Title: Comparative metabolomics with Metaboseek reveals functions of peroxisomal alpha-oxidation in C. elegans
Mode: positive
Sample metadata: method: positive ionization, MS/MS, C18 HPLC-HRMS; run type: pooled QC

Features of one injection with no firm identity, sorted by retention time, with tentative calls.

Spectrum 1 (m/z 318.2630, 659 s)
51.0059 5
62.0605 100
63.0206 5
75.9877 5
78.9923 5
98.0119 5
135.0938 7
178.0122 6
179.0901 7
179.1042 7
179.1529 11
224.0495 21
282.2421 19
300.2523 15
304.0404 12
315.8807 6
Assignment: Tentative composition C17H36NO4+. Confidence 0.80.
Assigned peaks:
  300.2523 = C17H34NO3+
  282.2421 = C17H32NO2+
  62.0605 = C2H8NO+

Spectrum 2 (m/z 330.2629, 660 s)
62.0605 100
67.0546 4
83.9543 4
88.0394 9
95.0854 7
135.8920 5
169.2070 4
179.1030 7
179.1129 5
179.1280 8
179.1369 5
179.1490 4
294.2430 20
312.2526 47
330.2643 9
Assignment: Tentatively the lipid NAE 16:1;O2 (C18H35NO4, [M+H]+). Confidence 0.56.
Assigned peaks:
  330.2643 = precursor
  312.2526 = C18H34NO3+
  294.2430 = C18H32NO2+
  179.1280 = C8H19O4+
  95.0854 = C7H11+
  88.0394 = C3H6NO2+
  62.0605 = C2H8NO+

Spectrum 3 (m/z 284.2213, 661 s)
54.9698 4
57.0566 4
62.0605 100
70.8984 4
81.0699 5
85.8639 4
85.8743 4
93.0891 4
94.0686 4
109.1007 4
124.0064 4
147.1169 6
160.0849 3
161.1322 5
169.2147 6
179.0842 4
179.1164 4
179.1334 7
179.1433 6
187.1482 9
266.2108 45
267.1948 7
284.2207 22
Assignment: C16H30NO3+; most likely C16H29NO3 as [M+H]+. No structure assigned. Confidence 0.81.
Assigned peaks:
  284.2207 = precursor
  267.1948 = C16H27O3+
  266.2108 = C16H28NO2+
  187.1482 = C14H19+
  179.1433 = C12H19O+
  147.1169 = C11H15+
  81.0699 = C6H9+
  62.0605 = C2H8NO+

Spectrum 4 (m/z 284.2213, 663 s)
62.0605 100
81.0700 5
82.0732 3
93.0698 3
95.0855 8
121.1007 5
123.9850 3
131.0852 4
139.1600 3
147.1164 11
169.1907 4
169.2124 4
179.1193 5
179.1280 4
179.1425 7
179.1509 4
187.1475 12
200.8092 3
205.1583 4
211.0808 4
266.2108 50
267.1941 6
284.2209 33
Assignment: C16H30NO3+; most likely C16H29NO3 as [M+H]+. No structure assigned. Confidence 0.84.
Assigned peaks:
  284.2209 = precursor
  267.1941 = C16H27O3+
  266.2108 = C16H28NO2+
  205.1583 = C14H21O+
  187.1475 = C14H19+
  179.1425 = C12H19O+
  147.1164 = C11H15+
  131.0852 = C10H11+
  121.1007 = C9H13+
  95.0855 = C7H11+
  81.0700 = C6H9+
  62.0605 = C2H8NO+

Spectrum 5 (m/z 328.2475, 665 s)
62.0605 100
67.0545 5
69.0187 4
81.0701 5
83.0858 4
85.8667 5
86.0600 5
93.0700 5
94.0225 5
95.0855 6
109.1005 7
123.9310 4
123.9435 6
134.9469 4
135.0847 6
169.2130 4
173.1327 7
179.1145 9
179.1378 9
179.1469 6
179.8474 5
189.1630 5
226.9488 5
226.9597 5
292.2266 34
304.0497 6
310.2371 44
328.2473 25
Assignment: Tentatively the lipid NAE 16:2;O2 (C18H33NO4, [M+H]+). Confidence 0.64.
Assigned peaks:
  328.2473 = precursor
  310.2371 = C18H32NO3+
  292.2266 = C18H30NO2+
  173.1327 = C13H17+
  109.1005 = C8H13+
  95.0855 = C7H11+
  93.0700 = C7H9+
  86.0600 = C4H8NO+
  83.0858 = C6H11+
  81.0701 = C6H9+
  67.0545 = C5H7+
  62.0605 = C2H8NO+

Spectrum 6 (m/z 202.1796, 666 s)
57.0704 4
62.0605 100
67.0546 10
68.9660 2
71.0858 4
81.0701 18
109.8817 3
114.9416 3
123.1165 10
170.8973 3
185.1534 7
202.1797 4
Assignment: Tentatively N-(2-hydroxyethyl)nonanamide, CCCCCCCCC(=O)NCCO (C11H23NO2, [M+H]+). Likely class: Organonitrogen compounds. Confidence 0.67.
Chance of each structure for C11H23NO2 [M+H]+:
  N-(2-hydroxyethyl)nonanamide, CCCCCCCCC(=O)NCCO: 0.67
  something else: 0.33
Assigned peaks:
  202.1797 = precursor
  185.1534 = C11H21O2+
  123.1165 = C9H15+
  81.0701 = C6H9+
  71.0858 = C5H11+
  67.0546 = C5H7+
  62.0605 = C2H8NO+
  57.0704 = C4H9+

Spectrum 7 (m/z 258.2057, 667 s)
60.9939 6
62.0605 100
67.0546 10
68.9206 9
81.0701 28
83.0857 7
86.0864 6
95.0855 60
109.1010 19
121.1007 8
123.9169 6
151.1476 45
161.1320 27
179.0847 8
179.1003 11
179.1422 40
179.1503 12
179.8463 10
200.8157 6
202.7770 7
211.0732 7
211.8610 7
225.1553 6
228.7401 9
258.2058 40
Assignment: C14H28NO3+; most likely C14H27NO3 as [M+H]+. No structure assigned. Confidence 0.83.
Assigned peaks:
  258.2058 = precursor
  179.1422 = C12H19O+
  161.1320 = C12H17+
  151.1476 = C11H19+
  121.1007 = C9H13+
  109.1010 = C8H13+
  95.0855 = C7H11+
  83.0857 = C6H11+
  81.0701 = C6H9+
  67.0546 = C5H7+
  62.0605 = C2H8NO+

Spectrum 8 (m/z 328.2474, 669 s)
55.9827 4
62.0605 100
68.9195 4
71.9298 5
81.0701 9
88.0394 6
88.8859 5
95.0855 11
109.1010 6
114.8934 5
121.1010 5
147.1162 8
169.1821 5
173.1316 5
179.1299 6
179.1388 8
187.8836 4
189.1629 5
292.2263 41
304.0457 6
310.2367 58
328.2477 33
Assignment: Tentatively the lipid NAE 16:2;O2 (C18H33NO4, [M+H]+). Confidence 0.66.
Assigned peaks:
  328.2477 = precursor
  310.2367 = C18H32NO3+
  292.2263 = C18H30NO2+
  173.1316 = C13H17+
  147.1162 = C11H15+
  121.1010 = C9H13+
  109.1010 = C8H13+
  95.0855 = C7H11+
  88.0394 = C3H6NO2+
  81.0701 = C6H9+
  62.0605 = C2H8NO+

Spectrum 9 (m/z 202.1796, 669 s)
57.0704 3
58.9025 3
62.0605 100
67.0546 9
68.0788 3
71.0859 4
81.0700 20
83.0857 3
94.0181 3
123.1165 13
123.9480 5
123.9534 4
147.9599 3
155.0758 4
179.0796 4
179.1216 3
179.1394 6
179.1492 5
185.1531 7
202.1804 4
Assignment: Tentatively N-(2-hydroxyethyl)nonanamide, CCCCCCCCC(=O)NCCO (C11H23NO2, [M+H]+). Likely class: Organonitrogen compounds. Confidence 0.65.
Chance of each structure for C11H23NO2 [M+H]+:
  N-(2-hydroxyethyl)nonanamide, CCCCCCCCC(=O)NCCO: 0.65
  something else: 0.35
Assigned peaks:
  202.1804 = precursor
  185.1531 = C11H21O2+
  123.1165 = C9H15+
  81.0700 = C6H9+
  67.0546 = C5H7+
  62.0605 = C2H8NO+

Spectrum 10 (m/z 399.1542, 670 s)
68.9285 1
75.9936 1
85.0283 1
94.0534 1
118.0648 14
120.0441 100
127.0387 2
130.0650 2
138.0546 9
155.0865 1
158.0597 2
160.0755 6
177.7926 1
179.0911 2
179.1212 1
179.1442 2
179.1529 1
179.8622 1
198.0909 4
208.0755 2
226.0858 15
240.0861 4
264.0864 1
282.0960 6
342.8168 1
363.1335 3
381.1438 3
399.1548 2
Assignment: Tentatively Nc1ccccc1C(=O)OCC1OC(n2ccc3ccccc32)C(O)C(O)C1O (C21H22N2O6, [M+H]+). Confidence 0.64.
Chance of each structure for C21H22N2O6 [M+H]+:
  Nc1ccccc1C(=O)OCC1OC(n2ccc3ccccc32)C(O)C(O)C1O: 0.64
  something else: 0.36
Assigned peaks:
  399.1548 = precursor
  282.0960 = C13H16NO6+
  240.0861 = C11H14NO5+
  226.0858 = C14H12NO2+
  198.0909 = C13H12NO+
  160.0755 = C10H10NO+
  138.0546 = C7H8NO2+
  120.0441 = C7H6NO+
  118.0648 = C8H8N+

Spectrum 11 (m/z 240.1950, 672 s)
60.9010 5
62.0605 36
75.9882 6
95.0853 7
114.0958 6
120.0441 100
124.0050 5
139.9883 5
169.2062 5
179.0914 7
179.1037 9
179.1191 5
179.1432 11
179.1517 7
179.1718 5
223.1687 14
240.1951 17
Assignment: Ion formula C14H26NO2+; adduct and structure open. This scan alone may not settle the call.

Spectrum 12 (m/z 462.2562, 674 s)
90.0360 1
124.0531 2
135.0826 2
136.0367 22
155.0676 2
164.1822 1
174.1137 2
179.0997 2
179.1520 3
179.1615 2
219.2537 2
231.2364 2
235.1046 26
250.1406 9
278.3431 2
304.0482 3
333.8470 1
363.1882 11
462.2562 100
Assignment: Tentative formulas, best first: C22H37N3NaO6+, score 0.08. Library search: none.

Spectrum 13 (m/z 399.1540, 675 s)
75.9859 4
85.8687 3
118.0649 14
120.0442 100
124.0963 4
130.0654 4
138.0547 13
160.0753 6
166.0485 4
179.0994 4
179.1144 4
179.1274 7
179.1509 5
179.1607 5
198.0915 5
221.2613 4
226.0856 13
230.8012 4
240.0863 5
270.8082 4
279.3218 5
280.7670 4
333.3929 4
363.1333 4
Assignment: Tentatively Nc1ccccc1C(=O)OCC1OC(n2ccc3ccccc32)C(O)C(O)C1O (C21H22N2O6, [M+H]+). Confidence 0.63.
Chance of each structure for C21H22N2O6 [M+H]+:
  Nc1ccccc1C(=O)OCC1OC(n2ccc3ccccc32)C(O)C(O)C1O: 0.63
  something else: 0.37
Assigned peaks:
  363.1333 = C21H19N2O4+
  240.0863 = C11H14NO5+
  226.0856 = C14H12NO2+
  198.0915 = C13H12NO+
  160.0753 = C10H10NO+
  138.0547 = C7H8NO2+
  130.0654 = C9H8N+
  120.0442 = C7H6NO+
  118.0649 = C8H8N+

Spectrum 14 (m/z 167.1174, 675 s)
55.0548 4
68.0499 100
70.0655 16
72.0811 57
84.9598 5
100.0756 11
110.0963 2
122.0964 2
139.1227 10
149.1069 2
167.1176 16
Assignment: C9H15N2O+; most likely C9H14N2O as [M+H]+. No structure assigned. Confidence 0.86.
Assigned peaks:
  167.1176 = precursor
  139.1227 = C8H15N2+
  100.0756 = C5H10NO+
  72.0811 = C4H10N+
  70.0655 = C4H8N+
  68.0499 = C4H6N+

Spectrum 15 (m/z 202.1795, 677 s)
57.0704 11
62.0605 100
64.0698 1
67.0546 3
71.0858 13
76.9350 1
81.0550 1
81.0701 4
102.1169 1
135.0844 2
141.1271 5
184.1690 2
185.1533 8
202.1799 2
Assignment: Tentatively N-(2-hydroxyethyl)nonanamide, CCCCCCCCC(=O)NCCO (C11H23NO2, [M+H]+). Likely class: Organonitrogen compounds. Confidence 0.68.
Chance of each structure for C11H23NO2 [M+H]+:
  N-(2-hydroxyethyl)nonanamide, CCCCCCCCC(=O)NCCO: 0.68
  something else: 0.32
Assigned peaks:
  202.1799 = precursor
  185.1533 = C11H21O2+
  141.1271 = C9H17O+
  71.0858 = C5H11+
  62.0605 = C2H8NO+
  57.0704 = C4H9+
